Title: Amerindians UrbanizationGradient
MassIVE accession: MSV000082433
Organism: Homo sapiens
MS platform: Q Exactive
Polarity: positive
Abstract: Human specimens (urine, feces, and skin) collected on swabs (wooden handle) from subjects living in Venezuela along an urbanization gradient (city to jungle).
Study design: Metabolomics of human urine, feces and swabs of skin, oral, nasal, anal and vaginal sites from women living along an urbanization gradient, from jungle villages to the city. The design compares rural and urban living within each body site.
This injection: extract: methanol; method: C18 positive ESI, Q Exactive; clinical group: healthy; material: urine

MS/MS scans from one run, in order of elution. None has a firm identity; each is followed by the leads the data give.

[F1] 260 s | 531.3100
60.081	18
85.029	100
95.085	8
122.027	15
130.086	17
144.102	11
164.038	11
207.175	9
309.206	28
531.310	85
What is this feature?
Tentative formulas, best first: C26H47N2O7S+ (score 0.62, explains 100%). Under C26H47N2O7S+: fragment formulas: 309.206 C18H29O4+, 207.175 C14H23O+, 164.038 C5H10NO3S+, 144.102 C7H14NO2+, 130.086 C6H12NO2+, 122.027 C3H8NO2S+, 95.085 C7H11+, 85.029 C4H5O2+, 60.081 C3H10N+.

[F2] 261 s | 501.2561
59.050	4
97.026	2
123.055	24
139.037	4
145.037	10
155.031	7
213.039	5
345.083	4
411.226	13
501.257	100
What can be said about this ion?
Fragments with one fitting formula: 123.055 C6H7N2O+, 59.050 C3H7O+.

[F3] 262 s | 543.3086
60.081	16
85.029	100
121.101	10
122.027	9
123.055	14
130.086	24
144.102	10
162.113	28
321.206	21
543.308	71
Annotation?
Tentative composition C30H48KO6+. This ion alone may not settle the call. Confidence 0.51.
Peak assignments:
543.308 = C30H48KO6+ (precursor)
321.206 = C19H29O4+
121.101 = C9H13+
85.029 = C4H5O2+

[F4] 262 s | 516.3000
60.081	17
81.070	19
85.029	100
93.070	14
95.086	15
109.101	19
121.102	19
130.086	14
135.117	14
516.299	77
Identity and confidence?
Fragments with one fitting formula: 135.117 C10H15+, 130.086 C6H12NO2+, 121.102 C9H13+, 109.101 C8H13+, 95.086 C7H11+, 93.070 C7H9+, 85.029 C4H5O2+, 81.070 C6H9+, 60.081 C3H10N+. Commonly read as 85.029 (the acylcarnitine marker), though other structures fit. Tentative formulas, best first: C26H46NO7S+ (score 0.31, explains 100%); C22H46NO12+ (score 0.19, explains 100%); C26H48NO5P2+ (score 0.17, explains 100%).

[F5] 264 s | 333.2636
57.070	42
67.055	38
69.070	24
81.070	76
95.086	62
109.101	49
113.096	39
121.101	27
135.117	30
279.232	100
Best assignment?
Likely formula C18H36O5 ([M+H]+, ion C18H37O5+). Class: Fatty Acyls. Confidence 0.97.
Peak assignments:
279.232 = C18H31O2+ (3 H2O lost)
135.117 = C10H15+
121.101 = C9H13+
113.096 = C7H13O+
109.101 = C8H13+
95.086 = C7H11+
81.070 = C6H9+
69.070 = C5H9+
67.055 = C5H7+
57.070 = C4H9+
Candidates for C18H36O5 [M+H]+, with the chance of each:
9,11,12-trihydroxyoctadecanoic acid, CCCCCCC(O)C(O)CC(O)CCCCCCCC(=O)O (0.09)
10,11,12-trihydroxyoctadecanoic acid, CCCCCCC(O)C(O)C(O)CCCCCCCCC(=O)O (0.06)
9,10,12-trihydroxyoctadecanoic acid, CCCCCCC(O)CC(O)C(O)CCCCCCCC(=O)O (0.05)
something else (0.80)

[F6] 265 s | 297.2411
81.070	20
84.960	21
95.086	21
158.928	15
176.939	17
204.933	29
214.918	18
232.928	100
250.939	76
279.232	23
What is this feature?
Likely inorganic or metal-containing ion. Confidence 0.80.

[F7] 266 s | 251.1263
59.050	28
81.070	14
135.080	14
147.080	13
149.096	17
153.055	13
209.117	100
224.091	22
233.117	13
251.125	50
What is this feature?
Reads as magnesium adduct ion (MgC14H17N3+). Confidence 0.52.

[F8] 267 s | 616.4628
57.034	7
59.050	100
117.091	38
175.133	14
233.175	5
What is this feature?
[M+NH4]+ of C30H62O11, probably PPG (10), CC(O)COC(C)COC(C)COC(C)COC(C)COC(C)COC(C)COC(C)COC(C)COC(C)CO. Class: Organooxygen compounds. Confidence 0.81.
Peak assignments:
233.175 = C12H25O4+
175.133 = C9H19O3+
117.091 = C6H13O2+
59.050 = C3H7O+
57.034 = C3H5O+
Candidates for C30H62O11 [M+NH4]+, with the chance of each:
PPG (10), CC(O)COC(C)COC(C)COC(C)COC(C)COC(C)COC(C)COC(C)COC(C)COC(C)CO (0.81)
CC(O)COC(C)COC(C)COC(C)COC(C)COCC(C)OCC(C)OCC(C)OCC(C)OCC(C)O (0.06)
something else (0.13)
